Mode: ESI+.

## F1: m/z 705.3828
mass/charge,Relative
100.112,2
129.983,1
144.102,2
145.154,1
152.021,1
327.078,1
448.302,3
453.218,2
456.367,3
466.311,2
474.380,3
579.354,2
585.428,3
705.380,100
Fragments with one fitting formula: 144.102 C7H14NO2+, 100.112 C6H14N+. Retention 11.9 min.

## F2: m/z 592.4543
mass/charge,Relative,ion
281.208,1,
334.234,65,C18H33NNaO3+
335.238,12,
336.240,1,
394.255,1,
592.453,100,C33H63NNaO6+ precursor
Ion C33H63NNaO6+, likely [M+Na]+ of C33H63NO6; structure open. Class: Carboxylic acids and derivatives. Retention 12.0 min.
Candidates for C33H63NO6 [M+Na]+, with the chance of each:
- CC(C)CCCCCCCCCCC(CC(=O)NCC(=O)O)OC(=O)CC(O)CCCCCCCCCC(C)C (in silico): 12%
- COC(=O)CNC(=O)CC(CCCCCCCCCC(C)C)OC(=O)CC(O)CCCCCCCCCC(C)C (in silico): 5%
- something else: 83%

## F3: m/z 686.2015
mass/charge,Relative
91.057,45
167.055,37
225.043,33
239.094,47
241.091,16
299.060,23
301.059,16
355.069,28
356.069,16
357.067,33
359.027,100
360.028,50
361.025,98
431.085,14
Unknown. Retention 12.1 min.

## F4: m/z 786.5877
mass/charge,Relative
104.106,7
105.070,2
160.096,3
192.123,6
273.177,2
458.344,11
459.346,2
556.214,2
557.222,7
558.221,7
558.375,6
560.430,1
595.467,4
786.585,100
Composition C47H80NO8+; not identified further. A better scan would help confirm this. Retention 12.1 min.

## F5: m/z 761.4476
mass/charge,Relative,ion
104.107,2,
149.021,2,
192.122,3,
230.993,7,C6H8NaO6S+
249.003,6,C6H10NaO7S+
285.242,7,C17H33O3+
307.223,5,C17H32NaO3+
325.234,44,C17H34NaO4+
326.237,6,
341.051,3,
486.377,3,
535.431,100,C31H60NaO5+
536.435,25,
551.249,4,
Tentatively the lipid SQDG 28:0 (C37H70O12S, [M+Na]+). Retention 12.3 min.

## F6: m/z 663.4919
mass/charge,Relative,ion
128.029,2,
187.146,1,
309.276,1,
403.256,1,
421.266,42,C21H38N2NaO5+
422.271,4,
435.282,5,C22H40N2NaO5+
439.198,1,
449.296,5,C23H42N2NaO5+
495.264,4,
551.330,2,
576.458,4,C33H63NNaO5+ (loss of C3H5NO2)
645.479,3,C36H66N2NaO6+ (loss of H2O)
663.490,100,C36H68N2NaO7+ precursor
[M+Na]+ of C36H68N2O7; a weak lead is Topostin D (D640), CCCCCCCCCCCCCC(CC(=O)NCC(=O)NC(CO)C(=O)O)OC(=O)CCCCCCCCCCCC(C)C or something close to it. Class: Carboxylic acids and derivatives. Retention 12.4 min.
Candidates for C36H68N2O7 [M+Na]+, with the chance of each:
- CC(C)CCCCCCCCCCCC(=O)OC(CCCCCCCCCCC(C)C)CC(=O)NCC(=O)NC(CO)C(=O)O: 30%
- Topostin D (D640), CCCCCCCCCCCCCC(CC(=O)NCC(=O)NC(CO)C(=O)O)OC(=O)CCCCCCCCCCCC(C)C: 7%
- NAGlySer 15:0/16:0, CCCCCCCCCCCCCCC(=O)OC(CCCCCCCC)CCCCCCC(=O)NCC(=O)NC(CO)C(=O)O: 5%
- CC(C)CCCCCCCCCCCC(CC(=O)NCC(=O)NC(CO)C(=O)O)OC(=O)CCCCCCCCCCC(C)C (in silico): 4%
- something else: 54%

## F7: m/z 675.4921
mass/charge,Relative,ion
417.270,2,
435.282,80,C22H40N2NaO5+
436.285,13,
449.298,2,
657.476,2,
658.476,1,
675.489,100,C37H68N2NaO7+ precursor
Ion C37H68N2NaO7+, likely [M+Na]+ of C37H68N2O7; structure open. Class: Carboxylic acids and derivatives. Retention 12.4 min.
Candidates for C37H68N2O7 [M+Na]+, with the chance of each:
- CC(C)CCCCCCCC=CCCC(=O)OC(CCCCCCCCCCCC(C)C)CC(=O)NCC(=O)NC(CO)C(=O)O: 42%
- CCCCCC=CCCCCCCCC(=O)OC(CCCCCCCC)CCCCCCCC(=O)NCC(=O)NC(CO)C(=O)O: 6%
- COC(=O)C(CO)NC(=O)CNC(=O)CC(CCCCCCCCCCC(C)C)OC(=O)CCC=CCCCCCCCC(C)C (in silico): 5%
- something else: 47%

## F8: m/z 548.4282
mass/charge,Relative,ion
306.203,1,C16H29NNaO3+
320.219,10,C17H31NNaO3+
321.222,1,
334.234,10,C18H33NNaO3+
335.238,2,
348.250,1,C19H35NNaO3+
548.427,100,C31H59NNaO5+ precursor
Ion C31H59NNaO5+, likely [M+Na]+ of C31H59NO5; structure open. Class: Carboxylic acids and derivatives. Retention 12.4 min.
Candidates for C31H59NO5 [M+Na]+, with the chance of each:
- 2-(8-tridecanoyloxyhexadecanoylamino)acetic acid, CCCCCCCCCCCCC(=O)OC(CCCCCCCC)CCCCCCC(=O)NCC(=O)O: 8%
- 2-(8-tetradecanoyloxypentadecanoylamino)acetic acid, CCCCCCCCCCCCCC(=O)OC(CCCCCCC)CCCCCCC(=O)NCC(=O)O: 4%
- CCCCCCCCCCCCCC(CC(=O)NCC(=O)O)OC(=O)CCCCCCCCCCCC (in silico): 4%
- something else: 84%

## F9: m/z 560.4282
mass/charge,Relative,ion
141.845,2,
162.795,2,
184.910,1,
188.158,1,
247.858,1,
269.247,2,C17H33O2+
320.221,5,C19H30NO3+
334.234,22,C18H33NNaO3+
338.235,3,
348.250,5,C19H35NNaO3+
379.401,2,
464.757,2,
547.291,1,
560.425,100,C32H59NNaO5+ precursor
Ion C32H59NNaO5+, likely [M+Na]+ of C32H59NO5; structure open. A better scan would help confirm this. Retention 12.4 min.
Candidates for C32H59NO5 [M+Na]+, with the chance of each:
- 2-[8-[(Z)-tetradec-9-enoyl]oxyhexadecanoylamino]acetic acid, CCCCC=CCCCCCCCC(=O)OC(CCCCCCCC)CCCCCCC(=O)NCC(=O)O: 20%
- CC(C)CCCCCCC=CCCC(=O)OC(CCCCCCCCCCC(C)C)CC(=O)NCC(=O)O (in silico): 4%
- something else: 76%

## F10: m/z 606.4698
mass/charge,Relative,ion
281.207,1,
334.234,8,C18H33NNaO3+
335.238,2,
348.250,66,C19H35NNaO3+
349.253,12,
362.267,1,
606.468,100,C34H65NNaO6+ precursor
Ion formula probably C34H65NNaO6+. Retention 12.5 min.

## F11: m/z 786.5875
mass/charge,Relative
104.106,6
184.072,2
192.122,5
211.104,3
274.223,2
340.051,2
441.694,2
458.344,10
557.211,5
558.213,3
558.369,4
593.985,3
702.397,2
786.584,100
Ion formula probably C47H80NO8+. A better scan would help confirm this. Retention 12.6 min.

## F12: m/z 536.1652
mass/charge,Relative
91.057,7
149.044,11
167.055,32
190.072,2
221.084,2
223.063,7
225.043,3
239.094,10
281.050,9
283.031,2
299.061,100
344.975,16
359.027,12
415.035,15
Reads as siloxane background ion. Retention 12.7 min.

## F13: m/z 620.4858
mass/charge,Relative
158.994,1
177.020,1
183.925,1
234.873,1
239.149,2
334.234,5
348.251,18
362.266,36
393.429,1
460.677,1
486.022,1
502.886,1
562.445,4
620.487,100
Ranked ion formulas (unconfirmed): C35H67NNaO6+ 0.10. Retention 12.8 min.

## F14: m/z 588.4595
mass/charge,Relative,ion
348.250,31,C19H35NNaO3+
349.253,7,
350.255,1,
362.265,2,C20H37NNaO3+
588.458,100,C34H63NNaO5+ precursor
Ion C34H63NNaO5+, likely [M+Na]+ of C34H63NO5; structure open. Class: Carboxylic acids and derivatives. Retention 13.0 min.
Candidates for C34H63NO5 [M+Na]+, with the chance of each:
- CC(C)CCCCCCCC=CCCC(=O)OC(CCCCCCCCCCCC(C)C)CC(=O)NCC(=O)O: 30%
- CCCCCC=CCCCCCCCC(=O)OC(CCCCCCCC)CCCCCCCC(=O)NCC(=O)O: 14%
- 2-[9-[(Z)-tetradec-9-enoyl]oxyoctadecanoylamino]acetic acid, CCCCC=CCCCCCCCC(=O)OC(CCCCCCCCC)CCCCCCCC(=O)NCC(=O)O: 3%
- something else: 53%

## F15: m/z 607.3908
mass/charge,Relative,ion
71.084,4,
251.046,2,
321.124,3,
327.077,7,C18H16O4P+
379.187,1,
391.201,1,
397.155,36,C23H26O4P+
398.159,3,
467.233,97,C28H36O4P+
468.237,10,
537.311,100,C33H46O4P+ (loss of C5H10)
538.315,11,
607.396,6,C38H56O4P+ precursor
Ion C38H56O4P+, likely [M+H]+ of C38H55O4P; structure open. Class: Organic phosphoric acids and derivatives. Retention 13.1 min.
Candidates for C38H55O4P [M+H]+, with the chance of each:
- CCC(C)(C)c1ccc(OP(=O)(Oc2ccccc2)Oc2ccc(C(C)(C)CC)cc2C(C)(C)CC)c(C(C)(C)CC)c1 (in silico): 10%
- CCC(C)(C)c1ccc(OP(=O)(Oc2ccc(C(C)(C)CC)cc2)Oc2ccc(C(C)(C)CC)cc2C(C)(C)CC)cc1 (in silico): 6%
- something else: 84%

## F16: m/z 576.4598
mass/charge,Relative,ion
334.235,24,C18H33NNaO3+
335.238,5,
336.241,1,
348.250,1,C19H35NNaO3+
362.266,1,C20H37NNaO3+
576.458,100,C33H63NNaO5+ precursor
Likely NAGly 15:0/16:0, CCCCCCCCCCCCCCC(=O)OC(CCCCCCCC)CCCCCCC(=O)NCC(=O)O or a close isomer (C33H63NO5, [M+Na]+). Class: Carboxylic acids and derivatives. Retention 13.2 min.
Candidates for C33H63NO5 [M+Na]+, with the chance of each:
- Topostin B-553, CCCCCCCCCCCCCC(CC(=O)NCC(=O)O)OC(=O)CCCCCCCCCCCC(C)C: 29%
- NAGly 15:0/16:0, CCCCCCCCCCCCCCC(=O)OC(CCCCCCCC)CCCCCCC(=O)NCC(=O)O: 26%
- CC(C)CCCCCCCCCCCC(=O)OC(CCCCCCCCCCC(C)C)CC(=O)NCC(=O)O: 8%
- CC(C)CCCCCCCCCCCC(CC(=O)NCC(=O)O)OC(=O)CCCCCCCCCCC(C)C: 5%
- something else: 32%

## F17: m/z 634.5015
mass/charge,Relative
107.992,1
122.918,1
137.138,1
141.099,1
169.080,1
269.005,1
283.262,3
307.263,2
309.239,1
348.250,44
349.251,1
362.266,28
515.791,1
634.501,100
Ranked ion formulas (unconfirmed): C36H69NNaO6+ 0.12. Retention 13.5 min.

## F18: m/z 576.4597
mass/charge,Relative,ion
320.219,1,
334.237,1,
348.250,26,C19H35NNaO3+
349.253,5,
405.224,1,
576.458,100,C33H63NNaO5+ precursor
Ion C33H63NNaO5+, likely [M+Na]+ of C33H63NO5; structure open. Class: Carboxylic acids and derivatives. Retention 13.5 min.
Candidates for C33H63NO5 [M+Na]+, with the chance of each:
- CC(C)CCCCCCCCCCCC(CC(=O)NCC(=O)O)OC(=O)CCCCCCCCCCC(C)C: 19%
- 2-(9-tetradecanoyloxyheptadecanoylamino)acetic acid, CCCCCCCCCCCCCC(=O)OC(CCCCCCCC)CCCCCCCC(=O)NCC(=O)O: 9%
- CCCCCCCCCCCCCC(=O)OC(CCCCCCCCCCCC(C)C)CC(=O)NCC(=O)O: 4%
- something else: 68%

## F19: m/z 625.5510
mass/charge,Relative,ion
70.065,16,C4H8N+
90.054,62,C3H8NO2+
115.086,100,C5H11N2O+
147.113,9,C6H15N2O2+
171.014,11,
333.292,10,
340.283,72,C20H38NO3+
347.304,12,
351.298,24,
358.293,11,C20H40NO4+
365.315,43,C22H41N2O2+
366.299,40,C22H40NO3+
383.325,48,C22H43N2O3+
401.335,14,C22H45N2O4+
Ion C37H73N2O5+, likely [M+H]+ of C37H72N2O5; structure open. Class: Carboxylic acids and derivatives. Retention 13.6 min.
Candidates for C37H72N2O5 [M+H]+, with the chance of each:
- Ornithine-containing lipid, CC(C)CCCCCCCCCCCC(=O)OC(CCCCCCCCCCCC(C)C)CC(=O)NC(CCCN)C(=O)O: 6%
- CCCCCCCCCCCCCCCC(=O)OC(CCCCCCCC)CCCCCCC(=O)NC(CCCN)C(=O)O: 4%
- something else: 90%

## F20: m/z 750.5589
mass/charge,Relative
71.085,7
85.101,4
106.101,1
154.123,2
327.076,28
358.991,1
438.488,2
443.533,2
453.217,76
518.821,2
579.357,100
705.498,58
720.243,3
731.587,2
Mass differences fit C2H7N to 705.498. Fragments with one fitting formula: 71.085 C5H11+. Retention 13.6 min.

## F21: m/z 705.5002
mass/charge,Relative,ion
57.070,2,
71.085,14,C5H11+
85.101,10,C6H13+
251.045,2,
327.077,62,C18H16O4P+
328.078,1,
377.181,1,
419.323,3,
453.217,100,C27H34O4P+
579.358,70,C36H52O4P+
637.428,5,
705.492,20,C45H70O4P+ precursor
Ion formula probably C45H70O4P+. Class: Organic phosphoric acids and derivatives. Retention 13.7 min.
Candidates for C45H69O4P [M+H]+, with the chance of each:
- tris(2-nonylphenyl) phosphate, CCCCCCCCCc1ccccc1OP(=O)(Oc1ccccc1CCCCCCCCC)Oc1ccccc1CCCCCCCCC: 9%
- tris[2-(7-methyloctyl)phenyl] phosphate, CC(C)CCCCCCc1ccccc1OP(=O)(Oc1ccccc1CCCCCCC(C)C)Oc1ccccc1CCCCCCC(C)C: 7%
- tris(4-nonylphenyl) phosphate, CCCCCCCCCc1ccc(OP(=O)(Oc2ccc(CCCCCCCCC)cc2)Oc2ccc(CCCCCCCCC)cc2)cc1: 7%
- CCCCCCC(C)(C)c1ccc(OP(=O)(Oc2ccc(C(C)(C)CCCCCC)cc2)Oc2ccc(C(C)(C)CCCCCC)cc2)cc1 (in silico): 4%
- something else: 73%

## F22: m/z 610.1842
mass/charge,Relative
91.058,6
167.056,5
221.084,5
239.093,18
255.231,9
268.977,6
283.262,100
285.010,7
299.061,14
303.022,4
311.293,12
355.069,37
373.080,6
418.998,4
Reads as siloxane background ion. A better scan would help confirm this. Retention 13.7 min.

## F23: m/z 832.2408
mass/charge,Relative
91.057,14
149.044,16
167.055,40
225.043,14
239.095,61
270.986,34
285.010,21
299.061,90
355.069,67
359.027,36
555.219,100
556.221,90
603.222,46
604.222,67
Reads as siloxane background ion. Retention 13.8 min.

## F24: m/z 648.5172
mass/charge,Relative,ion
309.240,2,
362.265,84,C20H37NNaO3+
363.268,15,
648.515,100,C37H71NNaO6+ precursor
Ion formula probably C37H71NNaO6+. Retention 13.9 min.

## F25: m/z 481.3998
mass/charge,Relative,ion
58.065,7,C3H8N+
84.080,2,
123.116,4,C9H15+
140.143,48,C9H18N+
141.146,3,
342.263,14,C19H36NO4+
343.266,2,
464.372,1,
481.398,100,C28H53N2O4+ precursor
Ion C28H53N2O4+, likely [M+H]+ of C28H52N2O4; structure open. Class: Fatty Acyls. Retention 13.9 min.
Candidates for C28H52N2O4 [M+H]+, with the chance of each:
- Bis(2,2,6,6-tetramethyl-4-piperidyl)sebacate, CC1(C)CC(OC(=O)CCCCCCCCC(=O)OC2CC(C)(C)NC(C)(C)C2)CC(C)(C)N1: 30%
- CCCCCCCC(C(=O)OC1CC(C)(C)NC(C)(C)C1)C(=O)OC1CC(C)(C)NC(C)(C)C1: 4%
- something else: 66%

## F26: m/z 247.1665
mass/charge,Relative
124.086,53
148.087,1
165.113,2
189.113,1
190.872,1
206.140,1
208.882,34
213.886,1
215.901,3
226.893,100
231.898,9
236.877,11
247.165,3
Reads as inorganic or metal-containing ion. A better scan would help confirm this. Retention 14.0 min.

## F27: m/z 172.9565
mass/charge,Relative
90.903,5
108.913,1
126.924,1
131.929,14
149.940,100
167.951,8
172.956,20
Reads as inorganic or metal-containing ion. Retention 14.0 min.

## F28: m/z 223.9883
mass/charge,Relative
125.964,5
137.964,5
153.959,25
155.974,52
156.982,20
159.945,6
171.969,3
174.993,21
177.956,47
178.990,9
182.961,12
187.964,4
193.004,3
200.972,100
Reads as inorganic or metal-containing ion. Retention 14.0 min.

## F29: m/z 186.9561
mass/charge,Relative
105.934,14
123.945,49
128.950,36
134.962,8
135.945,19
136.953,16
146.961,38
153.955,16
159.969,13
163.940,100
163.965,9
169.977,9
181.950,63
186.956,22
Reads as inorganic or metal-containing ion. Retention 14.1 min.

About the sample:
Source given for the study: environmental samples
Acquired on: LTQ Orbitrap Elite
Study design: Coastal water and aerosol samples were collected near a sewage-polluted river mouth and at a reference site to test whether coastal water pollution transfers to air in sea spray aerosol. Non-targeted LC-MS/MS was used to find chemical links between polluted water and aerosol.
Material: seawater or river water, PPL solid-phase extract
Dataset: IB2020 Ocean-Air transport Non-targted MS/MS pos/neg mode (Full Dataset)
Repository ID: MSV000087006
